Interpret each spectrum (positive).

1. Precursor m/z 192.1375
88.078 9
105.069 188 C8H9+
106.051 8
106.072 38
122.065 16
122.097 178 C8H12N+
175.111 10 C12H15O+
176.114 9
178.147 9
192.137 999 C12H18NO+ (precursor)
Identity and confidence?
Ion C12H18NO+, likely [M+H]+ of C12H17NO; structure open. This scan alone may not settle the call. Retention 3.8 min.
Ranked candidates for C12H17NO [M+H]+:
N-Phenethylisobutyramide, CC(C)C(=O)NCCc1ccccc1 (11%)
C4 0 N-Acyl 2-phenylethylamine, CCCC(=O)NCCc1ccccc1 (4%)
not listed (85%)

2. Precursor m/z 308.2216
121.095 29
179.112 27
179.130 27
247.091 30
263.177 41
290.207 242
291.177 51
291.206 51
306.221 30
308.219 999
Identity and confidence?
Ion formula C18H30NO3+; adduct and structure open. This scan alone may not settle the call. Retention 3.8 min.

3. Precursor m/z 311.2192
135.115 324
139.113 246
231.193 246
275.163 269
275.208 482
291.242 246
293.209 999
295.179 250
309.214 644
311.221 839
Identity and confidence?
Ion formula C18H31O4+; adduct and structure open. This scan alone may not settle the call. Much of the strong signal is not assigned to this ion. Retention 4.3 min.

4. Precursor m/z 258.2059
107.087 68 C8H11+
152.104 57
163.064 61
164.085 106
170.111 64
240.123 186
240.196 999 C14H26NO2+
241.177 58
241.202 93
258.208 428 C14H28NO3+ (precursor)
Identity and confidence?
Ion C14H28NO3+, likely [M+H]+ of C14H27NO3; structure open. Retention 4.1 min.

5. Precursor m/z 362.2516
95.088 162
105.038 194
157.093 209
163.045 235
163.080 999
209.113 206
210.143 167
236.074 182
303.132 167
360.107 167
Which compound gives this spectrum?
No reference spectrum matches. Formula: undetermined. Retention 3.9 min.

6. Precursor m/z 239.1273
105.033 329 C7H5O+
117.094 115
123.044 34
130.000 31
163.041 47
163.076 999 C10H11O2+
164.079 126
165.081 38
222.145 90
239.128 116 C13H19O4+ (precursor)
What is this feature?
Ion C13H19O4+, likely [M+H]+ of C13H18O4; structure open. This scan alone may not settle the call. Retention 4.2 min.
Ranked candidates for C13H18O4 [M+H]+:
1-(2-hydroxypropoxy)propan-2-yl benzoate, CC(O)COCC(C)OC(=O)c1ccccc1 (17%)
1-(1-hydroxypropan-2-yloxy)propan-2-yl benzoate, CC(CO)OCC(C)OC(=O)c1ccccc1 (8%)
2-(2-hydroxypropoxy)propyl benzoate, CC(O)COC(C)COC(=O)c1ccccc1 (8%)
3-(3-hydroxypropoxy)propyl benzoate, O=C(OCCCOCCCO)c1ccccc1 (5%)
2-(1-hydroxypropan-2-yloxy)propyl benzoate, CC(CO)OC(C)COC(=O)c1ccccc1 (4%)
not listed (58%)

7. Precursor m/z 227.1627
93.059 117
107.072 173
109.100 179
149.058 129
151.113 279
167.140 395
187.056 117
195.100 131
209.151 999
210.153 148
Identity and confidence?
Best ion formula, uncertain: C13H23O3+. Retention 4.2 min.

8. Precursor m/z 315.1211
105.034 120 C7H5O+
109.099 72
149.060 999 C9H9O2+
150.061 118
195.135 88
277.216 243
278.220 69
295.225 316
296.230 116
313.231 55
Annotation?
[M+H]+ of C18H18O5; a weak lead is Diethylene glycol dibenzoate, O=C(OCCOCCOC(=O)c1ccccc1)c1ccccc1 or something close to it. Retention 4.1 min.
Ranked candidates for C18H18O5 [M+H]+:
Diethylene glycol dibenzoate, O=C(OCCOCCOC(=O)c1ccccc1)c1ccccc1 (43%)
not listed (57%)

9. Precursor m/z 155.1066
81.073 31
95.052 38
109.101 999 C8H13+
110.102 45
137.097 109 C9H13O+
141.838 22
155.106 443 C9H15O2+ (precursor)
What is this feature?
Ion C9H15O2+, likely [M+H]+ of C9H14O2; structure open. This scan alone may not settle the call. Retention 4.3 min.
Ranked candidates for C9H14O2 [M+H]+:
4-methyl-2-propan-2-yl-2,3-dihydropyran-6-one, CC1=CC(=O)OC(C(C)C)C1 (34%)
2-nonen-4-olide, CCCCCC1C=CC(=O)O1 (14%)
2-butan-2-yl-2,3-dihydropyran-6-one, CCC(C)C1CC=CC(=O)O1 (3%)
2-butyl-3-methyl-2H-furan-5-one, CCCCC1OC(=O)C=C1C (3%)
2-(3-methylcyclohexen-1-yl)acetic acid, CC1C=C(CC(=O)O)CCC1 (3%)
not listed (43%)

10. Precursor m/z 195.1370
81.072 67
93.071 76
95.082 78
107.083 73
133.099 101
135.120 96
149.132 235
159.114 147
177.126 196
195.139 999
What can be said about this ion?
Ion formula C12H19O2+; adduct and structure open. This scan alone may not settle the call. Retention 4.1 min.

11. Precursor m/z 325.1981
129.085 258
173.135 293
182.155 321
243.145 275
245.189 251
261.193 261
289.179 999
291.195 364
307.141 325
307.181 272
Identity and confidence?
Best ion formula, uncertain: C18H29O5+. This scan alone may not settle the call. Much of the strong signal is not assigned to this ion. Retention 3.9 min.

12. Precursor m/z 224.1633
91.053 78 C7H7+
108.083 108 C7H10N+
125.096 257 C8H13O+
134.105 84
136.110 104
143.105 596 C8H15O2+
163.159 80
206.148 231
207.135 109
224.163 999 C13H22NO2+ (precursor)
Annotation?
Best ion formula, uncertain: C13H22NO2+. Retention 4.0 min.
Ranked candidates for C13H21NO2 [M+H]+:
2,5-Dimethoxy-4-ethylamphetamine, CCc1cc(OC)c(CC(C)N)cc1OC (15%)
not listed (85%)

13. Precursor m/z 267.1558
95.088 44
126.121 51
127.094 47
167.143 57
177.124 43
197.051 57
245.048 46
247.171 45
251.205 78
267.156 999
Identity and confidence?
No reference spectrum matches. Formula: undetermined. Retention 4.2 min.

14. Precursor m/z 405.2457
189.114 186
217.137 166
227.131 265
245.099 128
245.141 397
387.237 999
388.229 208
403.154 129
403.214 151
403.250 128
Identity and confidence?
Ion formula C20H37O8+; adduct and structure open. This scan alone may not settle the call. Much of the strong signal is not assigned to this ion. Retention 4.2 min.

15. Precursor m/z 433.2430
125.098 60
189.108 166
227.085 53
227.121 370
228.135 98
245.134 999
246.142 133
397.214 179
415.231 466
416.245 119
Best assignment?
Best ion formula, uncertain: C21H37O9+. This scan alone may not settle the call. Much of the strong signal is not assigned to this ion. Retention 4.3 min.

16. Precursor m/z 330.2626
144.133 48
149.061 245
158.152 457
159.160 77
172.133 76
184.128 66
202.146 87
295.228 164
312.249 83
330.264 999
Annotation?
Ion formula C18H36NO4+; adduct and structure open. This scan alone may not settle the call. Retention 4.0 min.

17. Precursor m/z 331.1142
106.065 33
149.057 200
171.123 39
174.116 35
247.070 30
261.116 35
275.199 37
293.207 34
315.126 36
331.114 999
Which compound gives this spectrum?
Best ion formula, uncertain: C16H20NaO6+. Retention 4.3 min.

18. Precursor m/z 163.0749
105.034 373 C7H5O+
106.035 36
106.924 16
135.117 12
163.076 999 C10H11O2+ (precursor)
Which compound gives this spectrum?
Ion C10H11O2+, likely [M+H]+ of C10H10O2; structure open. Retention 3.9 min.
Ranked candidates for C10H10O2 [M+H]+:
Allyl benzoate, C=CCOC(=O)c1ccccc1 (35%)
Benzoylacetone, CC(=O)CC(=O)c1ccccc1 (10%)
cyclopropyl benzoate, O=C(OC1CC1)c1ccccc1 (4%)
not listed (51%)

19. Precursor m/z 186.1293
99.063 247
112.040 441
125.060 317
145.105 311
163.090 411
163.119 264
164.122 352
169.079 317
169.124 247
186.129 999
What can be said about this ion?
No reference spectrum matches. Formula: undetermined. Retention 3.8 min.

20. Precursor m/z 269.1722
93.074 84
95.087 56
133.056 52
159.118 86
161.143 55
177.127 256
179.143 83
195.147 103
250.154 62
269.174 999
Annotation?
Best ion formula, uncertain: C15H25O4+. This scan alone may not settle the call. Retention 4.0 min.

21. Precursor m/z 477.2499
105.031 72
163.074 999 C10H11O2+
239.132 253
240.131 121
251.162 62 C15H23O3+
261.111 367 C15H17O4+
475.178 78
475.235 120
475.269 141
475.300 127
Best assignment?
Ion C26H37O8+, likely [2M+H]+ of C13H18O4; structure open. Class: Benzene and substituted derivatives. This ion alone may not settle the call. Retention 4.1 min.

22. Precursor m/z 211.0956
105.032 371 C7H5O+
107.091 79
149.019 76
149.059 999 C9H9O2+
150.064 116
153.092 99 C9H13O2+
175.148 175
178.059 61
193.120 90
211.093 185
Identity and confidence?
Best ion formula, uncertain: C11H15O4+. Retention 3.9 min.
Ranked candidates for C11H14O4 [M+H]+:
2-(2-Hydroxyethoxy)ethyl benzoate, O=C(OCCOCCO)c1ccccc1 (37%)
not listed (63%)

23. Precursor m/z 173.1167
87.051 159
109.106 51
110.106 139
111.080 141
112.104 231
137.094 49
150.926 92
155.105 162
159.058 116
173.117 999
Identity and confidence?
Best ion formula, uncertain: C9H17O3+. Retention 4.2 min.

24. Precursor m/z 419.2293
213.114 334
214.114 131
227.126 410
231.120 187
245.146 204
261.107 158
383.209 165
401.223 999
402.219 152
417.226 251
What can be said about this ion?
Best ion formula, uncertain: C20H35O9+. This scan alone may not settle the call. Retention 4.1 min.

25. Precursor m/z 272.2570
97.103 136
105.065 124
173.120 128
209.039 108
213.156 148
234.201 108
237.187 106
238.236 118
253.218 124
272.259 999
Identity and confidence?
Best ion formula, uncertain: C16H34NO2+. This scan alone may not settle the call. Retention 4.3 min.

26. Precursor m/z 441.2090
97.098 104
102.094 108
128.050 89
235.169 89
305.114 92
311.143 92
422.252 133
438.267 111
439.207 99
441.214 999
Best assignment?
Best ion formula, uncertain: C20H34NaO9+. This ion alone may not settle the call. Retention 4.1 min.

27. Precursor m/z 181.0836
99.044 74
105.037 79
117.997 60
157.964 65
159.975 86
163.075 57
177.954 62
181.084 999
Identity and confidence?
Ion formula C10H13O3+; adduct and structure open. This scan alone may not settle the call. Retention 3.8 min.

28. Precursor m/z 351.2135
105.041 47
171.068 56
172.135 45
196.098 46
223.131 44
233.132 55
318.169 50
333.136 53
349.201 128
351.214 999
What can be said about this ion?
Best ion formula, uncertain: C20H31O5+. This scan alone may not settle the call. Retention 4.3 min.

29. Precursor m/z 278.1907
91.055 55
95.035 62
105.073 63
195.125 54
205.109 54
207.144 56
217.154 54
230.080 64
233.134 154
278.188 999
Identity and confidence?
Ion formula C20H24N+; adduct and structure open. This scan alone may not settle the call. Retention 4.2 min.

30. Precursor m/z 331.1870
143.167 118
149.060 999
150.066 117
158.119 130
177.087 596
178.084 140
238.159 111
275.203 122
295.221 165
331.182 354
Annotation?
Best ion formula, uncertain: C20H27O4+. This scan alone may not settle the call. Retention 4.3 min.

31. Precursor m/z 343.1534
93.072 33
105.034 198 C7H5O+
106.028 38
143.109 44
163.077 999 C10H11O2+
164.078 123
176.116 32
227.126 42 C12H19O4+
327.190 34
341.125 31
Which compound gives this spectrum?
[M+H]+ of C20H22O5; a weak lead is Di(propylene glycol) dibenzoate, CC(COCC(C)OC(=O)c1ccccc1)OC(=O)c1ccccc1 or something close to it. This scan alone may not settle the call. Retention 3.9 min.
Ranked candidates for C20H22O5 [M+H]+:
Di(propylene glycol) dibenzoate, CC(COCC(C)OC(=O)c1ccccc1)OC(=O)c1ccccc1 (39%)
2-(2-benzoyloxypropoxy)propyl benzoate, CC(COC(=O)c1ccccc1)OCC(C)OC(=O)c1ccccc1 (17%)
3-(3-benzoyloxypropoxy)propyl benzoate, O=C(OCCCOCCCOC(=O)c1ccccc1)c1ccccc1 (7%)
not listed (37%)

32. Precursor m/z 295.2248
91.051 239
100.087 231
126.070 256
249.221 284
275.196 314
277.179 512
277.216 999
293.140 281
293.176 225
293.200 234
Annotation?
Best ion formula, uncertain: C18H31O3+. Much of the strong signal is not assigned to this ion. Retention 4.2 min.

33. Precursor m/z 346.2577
113.095 870 C7H13O+
155.105 154 C9H15O2+
156.138 999 C9H18NO+
164.078 117
173.103 133
189.111 157 C9H17O4+
196.134 311
214.142 255 C11H20NO3+
277.196 114
328.251 129 C18H34NO4+
Best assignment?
Ion C18H36NO5+, likely [M+H]+ of C18H35NO5; structure open. This scan alone may not settle the call. Retention 4.1 min.

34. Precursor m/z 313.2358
105.035 95 C7H5O+
140.107 217
141.089 81
149.059 999 C9H9O2+
173.118 180 C9H17O3+
195.138 82 C12H19O2+
277.213 486
278.215 137
295.225 548 C18H31O3+
296.227 93
Annotation?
Ion formula C18H33O4+; adduct and structure open. This scan alone may not settle the call. Retention 4.2 min.

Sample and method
Organism: Homo sapiens
Instrument: maXis
Run details: material: skin swab; extract: 80% methanol; clinical group: deceased; treatment: decomposition of donor body outdoors; method: reverse phase C18, positive ESI, maXis II
Project: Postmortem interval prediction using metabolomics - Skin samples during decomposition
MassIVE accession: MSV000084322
